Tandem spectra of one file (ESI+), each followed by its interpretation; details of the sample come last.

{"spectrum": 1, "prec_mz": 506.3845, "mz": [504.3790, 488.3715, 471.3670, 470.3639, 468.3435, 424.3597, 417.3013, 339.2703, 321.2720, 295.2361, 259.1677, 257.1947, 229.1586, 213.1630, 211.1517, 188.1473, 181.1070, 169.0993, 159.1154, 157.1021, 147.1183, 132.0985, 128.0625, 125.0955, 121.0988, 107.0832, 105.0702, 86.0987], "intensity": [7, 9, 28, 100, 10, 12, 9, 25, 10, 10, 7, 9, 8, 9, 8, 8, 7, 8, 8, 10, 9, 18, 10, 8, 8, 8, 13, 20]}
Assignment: C30H52NO5+; most likely C30H51NO5 as [M+H]+. No structure assigned. It comes off at 4.4 min.

{"spectrum": 2, "prec_mz": 245.1073, "mz": [245.1073, 243.0913, 219.1039, 218.0970, 218.0541, 217.0885, 216.0863, 215.0734, 206.0947, 204.0627, 203.0742, 194.1504, 189.0601, 175.0304, 163.1490, 150.1290, 141.0600, 132.0693, 127.0394, 116.0466, 115.0326, 81.0733], "intensity": [100, 8, 2, 13, 1, 17, 1, 2, 3, 2, 1, 2, 3, 2, 2, 2, 1, 2, 1, 3, 1, 2], "ion": ["C17H13N2+ precursor", "", "C16H13N+•", "C16H12N+ (loss of HCN)", "", "C16H11N+•", "", "C16H9N+•", "C15H12N+ (loss of C2HN)", "", "", "", "", "", "", "", "", "", "", "", "", ""]}
Assignment: C17H13N2+; most likely C17H12N2 as [M+H]+. No structure assigned. This scan alone may not settle the call. It comes off at 4.5 min.

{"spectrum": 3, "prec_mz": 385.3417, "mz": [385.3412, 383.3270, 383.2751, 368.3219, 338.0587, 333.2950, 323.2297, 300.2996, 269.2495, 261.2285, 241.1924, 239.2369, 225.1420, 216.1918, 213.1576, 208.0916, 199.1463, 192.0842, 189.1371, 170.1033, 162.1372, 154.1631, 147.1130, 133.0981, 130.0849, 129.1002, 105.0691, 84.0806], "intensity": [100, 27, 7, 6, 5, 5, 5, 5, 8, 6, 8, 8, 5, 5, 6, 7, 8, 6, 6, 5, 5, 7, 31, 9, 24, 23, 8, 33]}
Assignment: [M+H]+ of C22H44N2O3; a weak lead is 2-amino-6-(hexadecanoylamino)hexanoic acid, CCCCCCCCCCCCCCCC(=O)NCCCCC(N)C(=O)O or something close to it. It comes off at 4.5 min.

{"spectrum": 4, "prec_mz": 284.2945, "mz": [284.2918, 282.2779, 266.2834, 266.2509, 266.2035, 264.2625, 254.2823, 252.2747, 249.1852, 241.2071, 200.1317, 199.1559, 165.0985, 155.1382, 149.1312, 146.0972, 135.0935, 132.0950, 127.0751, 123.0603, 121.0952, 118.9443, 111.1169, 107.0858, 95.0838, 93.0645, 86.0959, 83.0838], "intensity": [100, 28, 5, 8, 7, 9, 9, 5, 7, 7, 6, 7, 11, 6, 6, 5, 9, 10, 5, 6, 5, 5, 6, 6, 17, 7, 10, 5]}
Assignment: Losses from the precursor: H2O to 266.2834, CH2O to 254.2823. Fragments with one fitting formula: 111.1169 C8H15+, 86.0959 C5H12N+. It comes off at 4.5 min.

{"spectrum": 5, "prec_mz": 977.5536, "mz": [977.5497, 620.3503, 619.3706, 618.3561, 590.3418, 562.3429, 540.3675, 505.2811, 505.2438, 477.2747, 471.2962, 439.2784, 374.2448, 360.2012, 359.2184, 358.2108, 261.1622, 261.1267, 245.1059, 233.1618, 233.1251, 217.1326, 211.1449, 183.1505, 180.1042, 169.1348, 149.0279, 120.0799], "intensity": [100, 14, 10, 32, 10, 11, 20, 13, 12, 11, 19, 37, 13, 14, 15, 57, 19, 34, 14, 20, 19, 19, 59, 37, 30, 35, 11, 26], "ion": ["C51H77N8O9S+ precursor", "", "", "", "", "", "", "", "", "", "", "", "", "", "", "", "", "", "", "", "", "C13H17N2O+", "", "", "C7H18NO2S+", "", "", "C8H10N+"]}
Assignment: Tentative composition C51H77N8O9S+. It comes off at 4.5 min.
Chance of each structure for C51H76N8O9S [M+H]+: CCC(C)C1N=C(O)C(Cc2ccccc2)N=C(O)C(CC(C)C)N=C(O)C2CCCN2C(=O)C(Cc2ccccc2)N=C(O)C(C(C)C)N=C(O)C(CC(C)C)N=C(O)C(CC[S+](C)[O-])N=C1O 39%; Cyclolinopeptide E, CCC(C)C1NC(=O)C(Cc2ccccc2)NC(=O)C(C(C)CC)NC(=O)C2CCCN2C(=O)C(Cc2ccccc2)NC(=O)C(C(C)C)NC(=O)C(C(C)CC)NC(=O)C(CC[S+](C)[O-])NC1=O 11%; none of these 50%

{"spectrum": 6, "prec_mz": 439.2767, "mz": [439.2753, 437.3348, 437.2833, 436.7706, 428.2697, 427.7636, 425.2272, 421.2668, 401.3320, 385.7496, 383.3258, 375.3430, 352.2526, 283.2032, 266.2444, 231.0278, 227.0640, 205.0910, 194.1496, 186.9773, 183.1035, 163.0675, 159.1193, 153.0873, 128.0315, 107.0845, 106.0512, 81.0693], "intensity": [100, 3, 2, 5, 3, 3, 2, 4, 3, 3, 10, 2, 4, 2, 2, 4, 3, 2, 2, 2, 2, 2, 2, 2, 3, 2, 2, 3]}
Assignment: Ion formula C21H40N2NaO6+; adduct and structure open. Another ion of the same compound would help confirm this. It comes off at 4.5 min.

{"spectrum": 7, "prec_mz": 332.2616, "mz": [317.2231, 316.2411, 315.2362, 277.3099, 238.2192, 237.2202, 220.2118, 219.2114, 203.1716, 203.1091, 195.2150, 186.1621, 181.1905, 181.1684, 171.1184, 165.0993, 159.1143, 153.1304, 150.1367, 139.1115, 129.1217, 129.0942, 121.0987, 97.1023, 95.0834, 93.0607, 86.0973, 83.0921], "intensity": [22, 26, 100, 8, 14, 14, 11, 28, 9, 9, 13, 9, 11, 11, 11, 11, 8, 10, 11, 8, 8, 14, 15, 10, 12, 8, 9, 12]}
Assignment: Tentative composition C18H38NO2S+. This scan alone may not settle the call. It comes off at 4.5 min.

{"spectrum": 8, "prec_mz": 833.5856, "mz": [436.2576, 418.2978, 417.2960, 400.2815, 399.2842, 381.2741, 313.2541, 312.2527, 302.3011, 300.2892, 283.2825, 266.2512, 238.2213, 237.2206, 219.2101, 169.0984, 163.0706, 146.0630, 145.0620, 121.1020, 106.0504, 86.0941], "intensity": [4, 31, 94, 17, 78, 6, 20, 100, 9, 6, 4, 12, 10, 37, 5, 4, 22, 6, 51, 8, 33, 5], "ion": ["C26H34N3O3+", "", "C21H41N2O6+", "", "C21H39N2O5+", "C21H37N2O4+", "", "C18H34NO3+", "", "C18H38NO2+", "", "", "", "C16H29O+", "C16H27+", "", "C5H11N2O4+", "", "", "C9H13+", "C3H8NO3+", ""]}
Assignment: Tentative composition C42H81N4O12+. Another ion of the same compound would help confirm this. It comes off at 4.5 min.

{"spectrum": 9, "prec_mz": 420.2782, "mz": [420.2736, 418.3550, 402.2708, 395.1356, 384.2573, 377.3225, 357.2731, 356.2784, 343.2733, 339.2707, 338.2664, 312.2624, 310.2665, 310.2259, 297.2638, 292.2656, 263.2331, 235.1218, 203.1868, 192.0352, 177.1654, 166.0524, 144.0665, 116.0327, 110.0689, 106.0481, 98.0629, 81.0695], "intensity": [12, 11, 9, 8, 13, 8, 16, 56, 8, 10, 82, 8, 9, 9, 11, 9, 9, 8, 8, 17, 9, 100, 10, 9, 9, 13, 9, 18], "ion": ["C21H42NO5S+ precursor", "", "", "", "C21H38NO3S+ (loss of 2 H2O)", "", "", "C20H38NO4+ (loss of CH4OS)", "", "", "C20H36NO3+ (loss of CH6O2S)", "", "", "", "", "", "", "", "", "", "", "C5H12NO3S+", "", "", "", "", "", "C6H9+"]}
Assignment: Tentative composition C21H42NO5S+. Likely class: Carboxylic acids and derivatives. It comes off at 4.5 min.
Chance of each structure for C21H41NO5S [M+H]+: CCCCCCCCCCCCCCC(O)C(=O)NC(CCS(C)=O)C(=O)O (in silico) 9%; CCCCCCCCCCCCCC(O)CC(=O)NC(CCS(C)=O)C(=O)O (in silico) 8%; none of these 83%

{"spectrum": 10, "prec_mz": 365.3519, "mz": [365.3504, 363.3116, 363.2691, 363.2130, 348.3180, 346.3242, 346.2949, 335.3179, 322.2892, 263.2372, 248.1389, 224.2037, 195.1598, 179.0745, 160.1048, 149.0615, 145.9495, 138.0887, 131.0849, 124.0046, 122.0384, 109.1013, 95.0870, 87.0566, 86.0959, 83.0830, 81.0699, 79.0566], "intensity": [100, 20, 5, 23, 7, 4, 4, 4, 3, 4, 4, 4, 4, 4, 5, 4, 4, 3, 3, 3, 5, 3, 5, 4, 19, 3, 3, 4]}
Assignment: Tentative composition C23H45N2O+. This scan alone may not settle the call. It comes off at 4.6 min.

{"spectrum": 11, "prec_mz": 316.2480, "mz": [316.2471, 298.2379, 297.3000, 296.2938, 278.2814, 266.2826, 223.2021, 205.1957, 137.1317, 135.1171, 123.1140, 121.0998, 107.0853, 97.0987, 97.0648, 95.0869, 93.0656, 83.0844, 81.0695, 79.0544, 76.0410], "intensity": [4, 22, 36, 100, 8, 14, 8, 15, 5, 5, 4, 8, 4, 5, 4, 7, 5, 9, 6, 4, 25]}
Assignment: Ion formula C17H34NO4+; adduct and structure open. Much of the strong signal is not assigned to this ion. It comes off at 4.6 min.

{"spectrum": 12, "prec_mz": 411.3571, "mz": [411.3561, 409.3378, 394.3359, 393.3516, 384.3178, 378.2770, 366.3388, 342.1398, 327.1655, 324.3276, 313.2201, 308.6776, 307.1290, 213.0897, 175.1186, 149.1115, 147.1112, 135.1191, 130.0849, 129.1010, 127.1155, 126.0840, 107.0861, 105.0668, 101.0959, 100.0750, 97.1064, 84.0812], "intensity": [100, 6, 2, 2, 3, 2, 2, 2, 2, 3, 2, 2, 2, 2, 2, 3, 21, 2, 15, 18, 3, 3, 2, 2, 2, 2, 2, 36], "ion": ["C24H47N2O3+ precursor", "", "", "", "", "", "", "", "", "C21H42NO+ (loss of C3H5NO2)", "", "", "", "", "", "", "", "", "C6H12NO2+", "C6H13N2O+", "", "", "C8H11+", "", "C6H13O+", "C5H10NO+", "", "C5H10N+"]}
Assignment: C24H47N2O3+; most likely C24H46N2O3 as [M+H]+. No structure assigned. Likely class: Carboxylic acids and derivatives. It comes off at 4.6 min.

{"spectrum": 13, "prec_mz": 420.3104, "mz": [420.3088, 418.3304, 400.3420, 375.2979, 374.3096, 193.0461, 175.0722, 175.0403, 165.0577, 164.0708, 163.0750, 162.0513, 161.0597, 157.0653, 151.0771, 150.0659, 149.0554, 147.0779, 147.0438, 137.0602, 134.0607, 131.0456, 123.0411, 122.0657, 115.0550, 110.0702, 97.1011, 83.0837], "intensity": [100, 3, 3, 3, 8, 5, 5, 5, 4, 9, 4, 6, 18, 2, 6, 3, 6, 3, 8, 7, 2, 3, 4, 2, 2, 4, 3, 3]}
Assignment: Tentative composition C25H42NO4+. It comes off at 4.7 min.

{"spectrum": 14, "prec_mz": 450.2885, "mz": [431.3445, 430.3535, 430.3187, 368.7002, 327.2760, 326.2675, 313.2719, 299.1247, 282.2625, 280.2629, 253.1676, 252.2720, 239.2382, 212.0578, 203.1514, 203.1207, 200.1565, 194.0506, 142.0722, 127.0843, 125.1384, 123.1124, 109.1000, 95.0865, 88.0383, 85.1006, 81.0698, 74.9900], "intensity": [12, 11, 14, 10, 25, 100, 41, 8, 11, 34, 12, 16, 97, 33, 8, 12, 14, 10, 8, 9, 9, 9, 15, 15, 33, 19, 22, 11], "ion": ["", "", "", "", "", "C19H36NO3+ (loss of C3H8O3S)", "C19H37O3+ (loss of C3H7NO3S)", "", "", "C18H34NO+ (loss of C4H10O5S)", "", "", "", "C6H14NO5S+", "", "", "C15H20+•", "", "", "", "", "", "C8H13+", "", "C3H6NO2+", "C6H13+", "C6H9+", "C2H3OS+"]}
Assignment: Tentative composition C22H44NO6S+. It comes off at 4.7 min.

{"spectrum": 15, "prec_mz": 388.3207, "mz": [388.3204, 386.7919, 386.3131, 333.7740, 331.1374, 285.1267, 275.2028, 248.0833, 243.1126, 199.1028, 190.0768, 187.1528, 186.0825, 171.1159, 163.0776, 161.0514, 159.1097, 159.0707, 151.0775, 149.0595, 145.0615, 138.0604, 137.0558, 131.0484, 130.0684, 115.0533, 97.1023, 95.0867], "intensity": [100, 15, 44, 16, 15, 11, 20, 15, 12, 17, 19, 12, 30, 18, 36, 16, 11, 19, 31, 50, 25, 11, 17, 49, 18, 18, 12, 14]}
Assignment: Tentative composition C25H42NO2+. Much of the strong signal is not assigned to this ion. It comes off at 4.7 min.

{"spectrum": 16, "prec_mz": 357.2030, "mz": [357.2017, 342.2484, 341.2484, 340.3281, 275.1548, 263.2356, 258.1549, 257.1505, 235.1712, 217.1575, 189.1608, 175.1487, 157.0963, 153.0886, 147.1194, 133.1006, 131.0861, 123.1174, 123.0372, 121.1030, 120.0863, 119.0840, 105.0698, 97.0982, 95.0871, 91.0554, 85.0658, 83.0894], "intensity": [32, 7, 46, 11, 8, 7, 14, 100, 6, 12, 7, 10, 6, 7, 7, 10, 6, 8, 6, 10, 8, 11, 13, 7, 13, 7, 9, 7], "ion": ["C20H30NaO4+ precursor", "", "", "", "", "", "", "C15H22NaO2+ (loss of C5H8O2)", "", "C15H21O+ (loss of C5H9NaO3)", "", "C13H19+ (loss of C7H11NaO4)", "", "C7H14NaO2+", "", "C10H13+", "C10H11+", "C9H15+", "", "", "", "", "C8H9+", "", "", "", "", ""]}
Assignment: C20H30NaO4+; most likely C20H30O4 as [M+Na]+. No structure assigned. It comes off at 4.7 min.

{"spectrum": 17, "prec_mz": 328.3212, "mz": [328.3222, 326.3062, 311.3134, 310.3091, 292.2978, 282.3313, 209.0940, 179.0160, 137.0452, 123.1191, 121.1042, 107.0933, 95.0854, 93.0695, 91.0632, 85.0852, 81.0684, 79.0552], "intensity": [45, 6, 25, 100, 8, 5, 4, 7, 6, 9, 8, 5, 28, 6, 4, 4, 9, 10], "ion": ["C20H42NO2+ precursor", "", "", "C20H40NO+ (loss of H2O)", "C20H38N+ (loss of 2 H2O)", "", "", "", "", "", "", "", "C7H11+", "C7H9+", "", "", "", "C6H7+"]}
Assignment: C20H42NO2+; most likely C20H41NO2 as [M+H]+. No structure assigned. It comes off at 4.7 min.

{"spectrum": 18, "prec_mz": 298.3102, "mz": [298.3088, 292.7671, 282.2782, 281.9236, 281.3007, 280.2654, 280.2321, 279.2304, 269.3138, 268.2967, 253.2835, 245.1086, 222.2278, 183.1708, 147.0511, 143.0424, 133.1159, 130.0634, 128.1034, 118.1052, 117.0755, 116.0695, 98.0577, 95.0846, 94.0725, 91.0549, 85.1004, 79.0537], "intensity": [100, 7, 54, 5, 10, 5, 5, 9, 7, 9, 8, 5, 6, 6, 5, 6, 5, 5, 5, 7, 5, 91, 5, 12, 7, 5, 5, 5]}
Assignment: Tentative composition C19H40NO+. It comes off at 4.8 min.

{"spectrum": 19, "prec_mz": 341.3513, "mz": [341.3521, 330.2778, 325.3257, 324.3268, 322.3045, 278.2118, 275.2504, 273.1575, 256.2676, 250.2157, 240.2544, 239.2399, 232.0976, 197.1345, 184.0730, 154.0710, 153.1270, 133.0594, 125.0897, 116.0680, 113.0584, 109.1046, 103.1229, 97.1010, 95.0850, 93.0571, 86.0967, 85.1075], "intensity": [100, 2, 4, 10, 2, 1, 1, 1, 3, 2, 2, 3, 2, 2, 1, 1, 2, 2, 1, 2, 2, 1, 5, 1, 4, 1, 23, 4], "ion": ["C21H45N2O+ precursor", "", "", "C21H42NO+ (loss of NH3)", "", "", "", "", "", "", "", "", "", "", "", "", "C10H17O+ (loss of C11H28N2)", "", "", "", "", "", "C5H15N2+", "C7H13+", "C7H11+", "", "C5H12N+", ""]}
Assignment: C21H45N2O+; most likely C21H44N2O as [M+H]+. No structure assigned. Likely class: Fatty Acyls. It comes off at 4.8 min.

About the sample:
Organism: Homo sapiens
Mass spectrometer: maXis
Sample metadata: material: feces; extract: methanol-water (1:1); method: reverse phase C18, ESI positive, maXis II; clinical group: healthy
Data set: twin study
Accession: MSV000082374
